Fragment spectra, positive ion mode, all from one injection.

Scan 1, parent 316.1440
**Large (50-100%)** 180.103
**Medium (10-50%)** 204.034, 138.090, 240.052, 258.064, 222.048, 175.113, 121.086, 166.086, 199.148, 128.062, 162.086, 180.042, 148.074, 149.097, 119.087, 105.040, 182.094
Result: By mass alone: 149.097 C10H13O+, 121.086 C5H13O3+, 119.087 C9H11+. Elutes at 2.8 min.

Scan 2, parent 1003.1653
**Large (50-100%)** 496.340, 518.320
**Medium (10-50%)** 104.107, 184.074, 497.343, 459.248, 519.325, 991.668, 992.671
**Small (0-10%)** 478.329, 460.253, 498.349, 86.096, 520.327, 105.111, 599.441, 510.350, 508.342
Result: By mass alone: 104.107 C5H14NO+, 86.096 C5H12N+. Commonly read as 104.107 (choline), though other structures fit. Elutes at 3.7 min.

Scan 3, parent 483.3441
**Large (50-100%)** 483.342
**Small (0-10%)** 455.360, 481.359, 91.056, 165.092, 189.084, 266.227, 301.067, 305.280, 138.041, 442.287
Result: Best ion formula, uncertain: C29H48NaO4+. Another ion of the same compound would help confirm this. Elutes at 6.2 min.

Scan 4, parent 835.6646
**Large (50-100%)** 184.074 [C5H15NO4P+]
**Medium (10-50%)** 652.603 [C44H78NO2+], 654.613, 146.983
**Small (0-10%)** 185.074, 125.002, 835.669 [precursor], 776.587, 188.010 [C6H7NO4P+], 250.087 [C16H12NO2+], 832.587, 186.080, 828.551, 283.999, 86.096 [C5H12N+], 449.397, 537.506 [C38H65O+], 777.569
Result: Likely formula C49H91N2O6P ([M+H]+, ion C49H92N2O6P+). Class: Sphingolipids. Confidence 0.76. Elutes at 6.4 min.

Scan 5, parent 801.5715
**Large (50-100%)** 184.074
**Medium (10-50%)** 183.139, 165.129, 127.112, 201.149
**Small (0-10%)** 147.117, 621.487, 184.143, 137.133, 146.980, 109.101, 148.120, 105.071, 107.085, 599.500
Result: By mass alone: 165.129 C11H17O+, 147.117 C11H15+, 137.133 C10H17+. Elutes at 6.5 min.

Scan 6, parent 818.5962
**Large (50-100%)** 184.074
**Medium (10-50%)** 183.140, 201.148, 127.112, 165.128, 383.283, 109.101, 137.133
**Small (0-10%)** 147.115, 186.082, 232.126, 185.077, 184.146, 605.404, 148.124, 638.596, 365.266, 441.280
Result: By mass alone: 137.133 C10H17+, 109.101 C8H13+. Elutes at 6.5 min.

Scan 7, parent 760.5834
**Large (50-100%)** 184.074 [C5H15NO4P+]
**Medium (10-50%)** 757.554, 177.091 [C11H13O2+]
**Small (0-10%)** 758.569, 185.078, 756.562, 146.984 [C4H4O4P+], 133.065, 250.264, 758.489, 757.477, 619.595
Result: Likely formula C42H82NO8P ([M+H]+, ion C42H83NO8P+). Class: Glycerophospholipids. Confidence 0.98. Elutes at 7.0 min.

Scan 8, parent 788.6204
**Large (50-100%)** 184.075
**Medium (10-50%)** 185.077, 786.522
**Small (0-10%)** 264.267 [C18H34N+], 184.039 [C11H6NO2+], 109.101 [C8H13+], 86.096 [C5H12N+], 265.260, 741.164, 143.014, 155.070, 238.255, 115.075, 123.119, 362.194, 482.267, 175.037, 175.146
Result: Likely formula C44H86NO8P ([M+H]+, ion C44H87NO8P+). This scan alone may not settle the call. Confidence 0.80. Elutes at 7.1 min.

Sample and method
Species: Mus musculus
Instrument: impact
Run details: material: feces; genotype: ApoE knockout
Project: ApoE-Knockout Mice Hypoxia Antibiotics
Repository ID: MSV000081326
